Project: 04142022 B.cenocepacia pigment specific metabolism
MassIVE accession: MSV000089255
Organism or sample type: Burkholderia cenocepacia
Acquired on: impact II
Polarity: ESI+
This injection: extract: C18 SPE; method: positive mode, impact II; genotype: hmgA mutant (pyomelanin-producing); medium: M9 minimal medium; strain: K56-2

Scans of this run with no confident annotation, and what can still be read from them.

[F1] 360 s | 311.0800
92.049 <22%>(C6H6N+ (piece *c1ccc(N)cc1)) 108.044 <37%>(C6H6NO+) 109.047 <3%> 127.050 <4%>(C5H7N2O2+) 154.061 <8%>(C6H8N3O2+ (piece *Nc1cc(OC)nc(OC)n1)) 155.068 <4%> 156.011 <19%>(C6H6NO2S+ (piece *S(=O)(=O)c1ccc(N)cc1)) 156.077 <53%>(C6H10N3O2+ (piece *Nc1cc(OC)nc(OC)n1)) 157.079 <3%> 173.057 <5%> 218.023 <4%>(C6H8N3O4S+ (piece *S(=O)(=O)Nc1cc(OC)nc(OC)n1)) 230.078 <3%> 245.103 <6%>(C12H13N4O2+ (H2O2S lost)) 311.080 <100%>(precursor)
ID: [M+H]+ of C12H14N4O4S, probably Sulfadimethoxine, COc1cc(NS(=O)(=O)c2ccc(N)cc2)nc(OC)n1. Class: Benzene and substituted derivatives. Estimated probability 0.79.
Candidates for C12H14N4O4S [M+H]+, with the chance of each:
  Sulfadimethoxine, COc1cc(NS(=O)(=O)c2ccc(N)cc2)nc(OC)n1: 79%
  sulphamoprine, COc1cc(OC)nc(NS(=O)(=O)c2ccc(N)cc2)n1: 9%
  Sulfadoxine, COc1ncnc(NS(=O)(=O)c2ccc(N)cc2)c1OC: 5%
  none of these: 7%

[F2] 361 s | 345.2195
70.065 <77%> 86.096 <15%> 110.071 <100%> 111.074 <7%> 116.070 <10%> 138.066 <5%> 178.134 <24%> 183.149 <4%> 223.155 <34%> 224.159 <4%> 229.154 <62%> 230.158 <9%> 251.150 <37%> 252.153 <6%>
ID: Low-mass fragments fit 116.070 C5H10NO2+, 110.071 C5H8N3+, 86.096 C5H12N+, 70.065 C4H8N+. No confident formula. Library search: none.

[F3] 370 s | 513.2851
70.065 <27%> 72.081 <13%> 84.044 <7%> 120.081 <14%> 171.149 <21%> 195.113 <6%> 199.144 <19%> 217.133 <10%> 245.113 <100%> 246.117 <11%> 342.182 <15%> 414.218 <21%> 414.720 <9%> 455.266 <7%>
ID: Low-mass fragments fit 171.149 C9H19N2O+, 120.081 C8H10N+, 84.044 C4H6NO+, 72.081 C4H10N+, 70.065 C4H8N+. No confident formula. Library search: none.

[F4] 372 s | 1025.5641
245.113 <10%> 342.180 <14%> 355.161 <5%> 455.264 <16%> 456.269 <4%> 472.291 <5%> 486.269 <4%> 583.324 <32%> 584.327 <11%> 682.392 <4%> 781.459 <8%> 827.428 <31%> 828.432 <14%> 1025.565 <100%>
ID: No confident formula. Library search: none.

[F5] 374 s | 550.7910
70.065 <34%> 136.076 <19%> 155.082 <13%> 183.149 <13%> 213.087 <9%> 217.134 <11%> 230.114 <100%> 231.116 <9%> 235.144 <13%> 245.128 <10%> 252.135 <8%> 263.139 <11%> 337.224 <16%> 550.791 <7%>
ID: Low-mass fragments fit 155.082 C7H11N2O2+, 136.076 C8H10NO+, 70.065 C4H8N+. No confident formula. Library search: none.

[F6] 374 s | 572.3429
70.065 <57%>(C4H8N+) 72.080 <8%>(C4H10N+) 98.060 <11%>(C5H8NO+) 120.081 <21%>(C8H10N+) 126.055 <14%>(C6H8NO2+) 169.134 <21%>(C9H17N2O+) 197.128 <26%>(C10H17N2O2+) 217.133 <28%>(C13H17N2O+) 245.129 <20%>(C14H17N2O2+) 279.170 <15%>(C15H23N2O3+) 360.193 <6%>(C21H28O5+•) 376.222 <18%>(C20H30N3O4+) 473.276 <18%>(C25H37N4O5+ (C5H9NO lost)) 572.344 <100%>(precursor)
ID: Tentatively CC(C)CC(NC(=O)C(Cc1ccccc1)NC(=O)C1CCCN1C(=O)C1CCCN1C(=O)C(N)C(C)C)C(=O)O or a related isomer (C30H45N5O6, [M+H]+). Class: Polypeptides. Estimated probability 0.62.
Candidates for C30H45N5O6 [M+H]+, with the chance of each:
  CC(C)CC(NC(=O)C(Cc1ccccc1)NC(=O)C1CCCN1C(=O)C1CCCN1C(=O)C(N)C(C)C)C(=O)O: 62%
  none of these: 38%

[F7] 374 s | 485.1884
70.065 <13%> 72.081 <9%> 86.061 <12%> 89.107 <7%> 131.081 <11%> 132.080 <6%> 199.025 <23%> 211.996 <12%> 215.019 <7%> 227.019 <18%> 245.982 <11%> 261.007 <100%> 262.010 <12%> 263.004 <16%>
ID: Low-mass fragments fit 132.080 C9H10N+, 131.081 C5H11N2O2+, 89.107 C4H13N2+, 86.061 C4H8NO+, 72.081 C4H10N+, 70.065 C4H8N+. No confident formula. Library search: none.

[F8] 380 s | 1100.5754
217.133 <5%>(C13H17N2O+) 230.113 <16%>(C9H16N3O4+) 245.128 <8%>(C14H17N2O2+) 263.139 <7%>(C14H19N2O3+) 337.223 <22%> 360.192 <8%> 365.218 <49%> 366.222 <9%> 440.251 <5%> 594.325 <59%> 595.328 <18%> 609.341 <9%> 838.444 <11%> 1100.577 <100%>(precursor)
ID: Composition C55H78N11O13+; not identified further. Class: Carboxylic acids and derivatives. Estimated probability 0.98.

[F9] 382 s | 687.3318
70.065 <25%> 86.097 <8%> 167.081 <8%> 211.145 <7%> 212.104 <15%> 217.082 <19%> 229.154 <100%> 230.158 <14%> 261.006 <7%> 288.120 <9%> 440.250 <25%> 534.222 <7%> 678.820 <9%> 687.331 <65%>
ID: Low-mass fragments fit 86.097 C5H12N+, 70.065 C4H8N+. No confident formula. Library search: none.

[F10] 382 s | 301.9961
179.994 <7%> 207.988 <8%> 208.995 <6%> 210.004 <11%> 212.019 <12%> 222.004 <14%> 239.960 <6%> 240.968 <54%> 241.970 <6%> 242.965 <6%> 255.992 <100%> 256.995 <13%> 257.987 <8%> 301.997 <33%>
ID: Reads as metal adduct ion. Estimated probability 0.57.

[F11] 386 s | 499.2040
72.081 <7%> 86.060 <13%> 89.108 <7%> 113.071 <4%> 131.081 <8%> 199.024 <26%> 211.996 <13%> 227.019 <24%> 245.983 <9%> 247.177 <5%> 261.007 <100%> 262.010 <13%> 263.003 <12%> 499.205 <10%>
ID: Low-mass fragments fit 131.081 C5H11N2O2+, 89.108 C4H13N2+, 86.060 C4H8NO+, 72.081 C4H10N+. No confident formula. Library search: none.

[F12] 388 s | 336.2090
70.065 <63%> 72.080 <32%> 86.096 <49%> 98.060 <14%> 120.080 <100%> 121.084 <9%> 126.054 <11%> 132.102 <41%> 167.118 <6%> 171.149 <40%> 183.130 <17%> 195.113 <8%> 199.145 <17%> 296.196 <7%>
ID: Low-mass fragments fit 171.149 C9H19N2O+, 132.102 C6H14NO2+, 120.080 C8H10N+, 86.096 C5H12N+, 72.080 C4H10N+, 70.065 C4H8N+. Ranked ion formulas (unconfirmed): C18H30N3OS+, score 0.16; C19H31NO2P+, score 0.11. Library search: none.

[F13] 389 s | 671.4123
70.065 <32%>(C4H8N+) 120.080 <27%>(C8H10N+) 126.055 <17%>(C6H8NO2+) 171.149 <11%>(C9H19N2O+) 195.112 <12%>(C10H15N2O2+) 217.133 <41%>(C13H17N2O+) 245.128 <43%>(C14H17N2O2+) 279.170 <28%>(C15H23N2O3+) 360.191 <15%>(C19H26N3O4+) 376.223 <41%>(C20H30N3O4+) 377.226 <9%> 473.275 <100%>(C25H37N4O5+) 474.278 <27%> 671.411 <50%>(precursor)
ID: Tentatively CC(C)CC(NC(=O)C(Cc1ccccc1)NC(=O)C1CCCN1C(=O)C1CCCN1C(=O)C(NC(=O)C(N)C(C)C)C(C)C)C(=O)O or a related isomer (C35H54N6O7, [M+H]+). Class: Polypeptides. Estimated probability 0.57.
Candidates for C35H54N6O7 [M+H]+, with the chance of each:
  CC(C)CC(NC(=O)C(Cc1ccccc1)NC(=O)C1CCCN1C(=O)C1CCCN1C(=O)C(NC(=O)C(N)C(C)C)C(C)C)C(=O)O: 57%
  CCC(C)C(NC(=O)C(Cc1ccccc1)NC(=O)C1CCCN1C(=O)C1CCCN1C(=O)C(NC(=O)C(N)C(C)C)C(C)C)C(=O)O (in silico): 5%
  none of these: 38%

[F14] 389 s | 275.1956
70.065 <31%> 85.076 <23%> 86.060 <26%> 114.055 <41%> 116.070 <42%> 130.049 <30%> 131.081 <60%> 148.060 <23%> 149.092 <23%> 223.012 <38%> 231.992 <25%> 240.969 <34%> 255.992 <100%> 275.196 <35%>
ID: Likely formula C13H26N2O4 ([M+H]+, ion C13H27N2O4+).

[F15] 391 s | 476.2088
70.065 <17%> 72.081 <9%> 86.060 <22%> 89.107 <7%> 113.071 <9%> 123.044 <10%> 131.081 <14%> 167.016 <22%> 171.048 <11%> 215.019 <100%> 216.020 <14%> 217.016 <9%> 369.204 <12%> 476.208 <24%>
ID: Low-mass fragments fit 131.081 C5H11N2O2+, 123.044 C7H7O2+, 113.071 C5H9N2O+, 89.107 C4H13N2+, 86.060 C4H8NO+, 72.081 C4H10N+, 70.065 C4H8N+. No confident formula. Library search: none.

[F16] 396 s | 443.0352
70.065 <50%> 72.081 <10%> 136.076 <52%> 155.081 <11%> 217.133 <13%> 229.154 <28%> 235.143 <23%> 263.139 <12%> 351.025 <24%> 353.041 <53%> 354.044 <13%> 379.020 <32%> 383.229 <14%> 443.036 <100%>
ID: Losses from the precursor: CH2O2 + H2O to 379.020. Low-mass fragments fit 155.081 C7H11N2O2+, 136.076 C8H10NO+, 72.081 C4H10N+, 70.065 C4H8N+. Ranked ion formulas (unconfirmed): C18H21BrClN2O4+, score 0.09. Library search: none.

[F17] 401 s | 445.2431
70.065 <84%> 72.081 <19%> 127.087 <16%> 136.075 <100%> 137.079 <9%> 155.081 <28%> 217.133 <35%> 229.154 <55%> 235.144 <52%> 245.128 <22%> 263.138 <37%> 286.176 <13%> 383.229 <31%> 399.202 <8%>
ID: Low-mass fragments fit 155.081 C7H11N2O2+, 136.075 C8H10NO+, 127.087 C6H11N2O+, 72.081 C4H10N+, 70.065 C4H8N+. Ranked ion formulas (unconfirmed): C23H33N4O5+, score 0.29. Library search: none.

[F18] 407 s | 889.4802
70.065 <13%>(C4H8N+) 155.081 <11%>(C7H11N2O2+) 217.133 <25%>(C13H17N2O+) 229.154 <75%>(C11H21N2O3+) 230.157 <7%> 235.143 <12%>(C13H19N2O2+) 245.128 <22%>(C14H17N2O2+) 252.133 <5%>(C12H18N3O3+) 263.139 <21%>(C14H19N2O3+) 286.176 <32%>(C13H24N3O4+) 360.192 <9%> 383.229 <100%> 384.231 <20%> 889.481 <86%>(precursor)
ID: Tentatively CCC(C)C(NC(=O)C1CCCN1C(=O)CNC(=O)C1CCCN1C(=O)C(Cc1ccccc1)NC(=O)C1CCCN1C(=O)C(Cc1ccc(O)cc1)NC(=O)C(N)C(C)C)C(=O)O or a related isomer (C46H64N8O10, [M+H]+). Class: Carboxylic acids and derivatives. Estimated probability 0.51.
Candidates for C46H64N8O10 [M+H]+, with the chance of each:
  CCC(C)C(NC(=O)C1CCCN1C(=O)CNC(=O)C1CCCN1C(=O)C(Cc1ccccc1)NC(=O)C1CCCN1C(=O)C(Cc1ccc(O)cc1)NC(=O)C(N)C(C)C)C(=O)O: 38%
  none of these: 62%

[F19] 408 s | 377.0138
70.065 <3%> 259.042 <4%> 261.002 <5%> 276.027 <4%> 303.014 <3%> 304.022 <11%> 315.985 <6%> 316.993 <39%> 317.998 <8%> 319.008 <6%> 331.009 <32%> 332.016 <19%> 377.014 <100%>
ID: Losses from the precursor: CH2O2 to 331.009, C2H4O2 to 316.993. Low-mass fragments fit 70.065 C4H8N+. No confident formula. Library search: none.

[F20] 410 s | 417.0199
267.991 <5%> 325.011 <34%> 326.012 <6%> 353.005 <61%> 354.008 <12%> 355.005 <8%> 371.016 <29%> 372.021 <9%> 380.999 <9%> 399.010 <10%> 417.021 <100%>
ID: Losses from the precursor: H2O to 399.010, 2 H2O to 380.999, CH2O2 to 371.016, CH2O2 + H2O to 353.005. Ranked ion formulas (unconfirmed): C14H10FN2O12+, score 0.21. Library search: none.

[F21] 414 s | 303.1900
68.049 <17%>(C4H6N+) 70.065 <12%>(C4H8N+) 86.060 <43%>(C4H8NO+) 113.071 <12%>(C5H9N2O+) 114.055 <100%>(C5H8NO2+) 116.070 <12%>(C5H10NO2+) 127.111 <12%>(C8H15O+) 131.081 <81%>(C5H11N2O2+) 144.065 <25%>(C6H10NO3+) 159.076 <70%>(C6H11N2O3+) 177.086 <100%>(C6H13N2O4+) 240.968 <44%> 255.991 <84%> 303.191 <32%>(precursor)
ID: Likely formula C14H26N2O5 ([M+H]+, ion C14H27N2O5+). Class: Carboxylic acids and derivatives. Estimated probability 0.80.

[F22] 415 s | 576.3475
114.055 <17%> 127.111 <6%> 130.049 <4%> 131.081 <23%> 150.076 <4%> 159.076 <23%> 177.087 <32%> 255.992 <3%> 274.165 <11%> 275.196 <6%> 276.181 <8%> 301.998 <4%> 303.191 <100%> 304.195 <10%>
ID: Low-mass fragments fit 159.076 C6H11N2O3+, 131.081 C5H11N2O2+, 114.055 C5H8NO2+. No confident formula. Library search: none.

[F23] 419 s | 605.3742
68.049 <3%> 114.055 <20%>(C5H8NO2+) 127.112 <5%>(C8H15O+) 131.081 <26%>(C5H11N2O2+) 159.076 <26%>(C6H11N2O3+) 177.087 <33%>(C6H13N2O4+) 303.191 <100%>(C14H27N2O5+) 304.194 <14%>
ID: Tentative composition C28H53N4O10+. Class: Carboxylic acids and derivatives. Estimated probability 0.73.

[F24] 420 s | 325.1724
97.076 <3%>(C5H9N2+) 297.178 <4%>(C13H26N2NaO4+ (CO lost)) 325.173 <100%>(precursor)
ID: Tentative composition C14H26N2NaO5+. Estimated probability 0.60.

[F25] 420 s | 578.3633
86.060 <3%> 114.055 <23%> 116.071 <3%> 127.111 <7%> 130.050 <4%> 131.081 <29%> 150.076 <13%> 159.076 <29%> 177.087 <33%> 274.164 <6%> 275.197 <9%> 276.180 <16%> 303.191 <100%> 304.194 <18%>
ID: Low-mass fragments fit 159.076 C6H11N2O3+, 131.081 C5H11N2O2+, 127.111 C8H15O+, 114.055 C5H8NO2+. No confident formula. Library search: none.

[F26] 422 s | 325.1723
97.076 <6%>(C5H9N2+) 297.177 <5%>(C13H26N2NaO4+ (CO lost)) 325.173 <100%>(precursor)
ID: Tentative composition C14H26N2NaO5+. Estimated probability 0.60.

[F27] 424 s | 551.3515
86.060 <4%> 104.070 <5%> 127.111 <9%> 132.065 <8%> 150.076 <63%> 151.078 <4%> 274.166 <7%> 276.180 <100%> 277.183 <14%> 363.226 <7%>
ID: Possibly a dimer of the ion at 276.180. Low-mass fragments fit 132.065 C5H10NO3+, 104.070 C4H10NO2+. Ranked ion formulas (unconfirmed): C26H51N2O10+, score 0.18. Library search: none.

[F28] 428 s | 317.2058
68.049 <6%>(C4H6N+) 70.066 <3%> 86.060 <20%>(C4H8NO+) 113.071 <17%>(C5H9N2O+) 114.055 <85%>(C5H8NO2+) 115.058 <5%> 116.070 <6%>(C5H10NO2+) 127.111 <4%> 131.081 <100%>(C5H11N2O2+) 173.092 <62%>(C7H13N2O3+) 174.096 <4%> 191.102 <33%>(C7H15N2O4+) 298.003 <4%> 317.207 <15%>(precursor)
ID: Likely formula C15H28N2O5 ([M+H]+, ion C15H29N2O5+). Class: Carboxylic acids and derivatives. Estimated probability 0.86.
Candidates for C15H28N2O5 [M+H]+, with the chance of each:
  CCCCCCCC(=O)N(O)CCCC(NC(C)=O)C(=O)O (in silico): 12%
  none of these: 88%

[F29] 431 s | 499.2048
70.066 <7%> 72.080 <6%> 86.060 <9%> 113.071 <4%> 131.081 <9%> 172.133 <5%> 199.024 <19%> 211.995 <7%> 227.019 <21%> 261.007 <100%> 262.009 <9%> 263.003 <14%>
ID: Low-mass fragments fit 131.081 C5H11N2O2+, 86.060 C4H8NO+, 72.080 C4H10N+, 70.066 C4H8N+. No confident formula. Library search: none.
